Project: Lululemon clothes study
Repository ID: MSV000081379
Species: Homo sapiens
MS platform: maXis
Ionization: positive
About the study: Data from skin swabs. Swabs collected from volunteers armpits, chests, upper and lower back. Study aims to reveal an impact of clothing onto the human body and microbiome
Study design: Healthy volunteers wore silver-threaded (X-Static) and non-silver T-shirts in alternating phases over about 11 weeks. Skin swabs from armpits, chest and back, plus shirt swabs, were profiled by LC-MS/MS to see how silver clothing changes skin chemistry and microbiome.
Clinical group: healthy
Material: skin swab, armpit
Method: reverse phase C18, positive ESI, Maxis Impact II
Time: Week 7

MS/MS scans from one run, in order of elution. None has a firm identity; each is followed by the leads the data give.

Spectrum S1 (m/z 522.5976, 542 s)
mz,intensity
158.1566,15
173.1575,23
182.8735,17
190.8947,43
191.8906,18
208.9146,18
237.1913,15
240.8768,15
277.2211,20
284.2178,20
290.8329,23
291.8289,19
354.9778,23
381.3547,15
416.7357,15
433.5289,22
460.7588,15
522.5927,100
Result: Ion formula probably C36H76N+. This scan alone may not settle the call. Much of the strong signal is not assigned to this ion.

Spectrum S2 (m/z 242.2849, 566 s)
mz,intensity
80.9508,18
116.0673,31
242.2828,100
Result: Ion formula probably C16H36N+. This scan alone may not settle the call.

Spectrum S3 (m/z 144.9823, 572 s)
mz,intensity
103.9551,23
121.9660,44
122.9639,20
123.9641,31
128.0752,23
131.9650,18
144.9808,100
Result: Likely inorganic or metal-containing ion. (p = 0.80)

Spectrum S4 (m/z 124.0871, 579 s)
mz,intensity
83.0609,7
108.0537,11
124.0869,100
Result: Ion formula C6H10N3+; adduct and structure open. This scan alone may not settle the call.

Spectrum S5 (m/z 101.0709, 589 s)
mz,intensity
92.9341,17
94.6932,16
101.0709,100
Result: Ion formula probably C4H9N2O+. This scan alone may not settle the call.

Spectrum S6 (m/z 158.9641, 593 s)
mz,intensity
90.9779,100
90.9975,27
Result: Reads as salt cluster ion (C2H2O4Na3+). This scan alone may not settle the call. (p = 0.95)

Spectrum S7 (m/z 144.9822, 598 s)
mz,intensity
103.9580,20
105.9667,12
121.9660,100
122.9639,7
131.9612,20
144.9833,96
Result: Likely inorganic or metal-containing ion. (p = 0.80)

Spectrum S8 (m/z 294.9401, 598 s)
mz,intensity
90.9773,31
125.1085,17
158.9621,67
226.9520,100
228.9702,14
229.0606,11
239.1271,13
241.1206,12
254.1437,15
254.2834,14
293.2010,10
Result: Likely inorganic or metal-containing ion. (p = 0.80)

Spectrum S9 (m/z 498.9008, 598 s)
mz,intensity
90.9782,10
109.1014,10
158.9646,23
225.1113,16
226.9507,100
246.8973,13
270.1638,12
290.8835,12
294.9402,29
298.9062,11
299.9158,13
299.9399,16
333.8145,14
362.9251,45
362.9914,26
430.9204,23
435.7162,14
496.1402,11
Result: Likely inorganic or metal-containing ion. This scan alone may not settle the call. (p = 0.77)

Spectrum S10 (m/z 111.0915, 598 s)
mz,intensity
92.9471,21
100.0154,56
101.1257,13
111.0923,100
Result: Ion formula probably C6H11N2+.

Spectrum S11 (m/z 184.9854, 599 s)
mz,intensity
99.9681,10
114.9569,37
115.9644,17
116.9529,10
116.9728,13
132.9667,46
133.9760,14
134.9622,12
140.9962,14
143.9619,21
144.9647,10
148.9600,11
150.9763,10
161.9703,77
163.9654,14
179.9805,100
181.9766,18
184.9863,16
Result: Likely inorganic or metal-containing ion. (p = 0.80)

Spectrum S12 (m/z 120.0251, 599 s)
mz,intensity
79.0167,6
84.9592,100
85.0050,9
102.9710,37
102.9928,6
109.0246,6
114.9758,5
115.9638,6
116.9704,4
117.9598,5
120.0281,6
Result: Likely inorganic or metal-containing ion. (p = 0.80)

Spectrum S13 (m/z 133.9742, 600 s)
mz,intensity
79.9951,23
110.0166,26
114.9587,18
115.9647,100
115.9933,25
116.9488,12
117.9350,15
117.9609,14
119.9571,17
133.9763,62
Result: Mass differences fit NH3 to 116.9488, H2O to 115.9647.
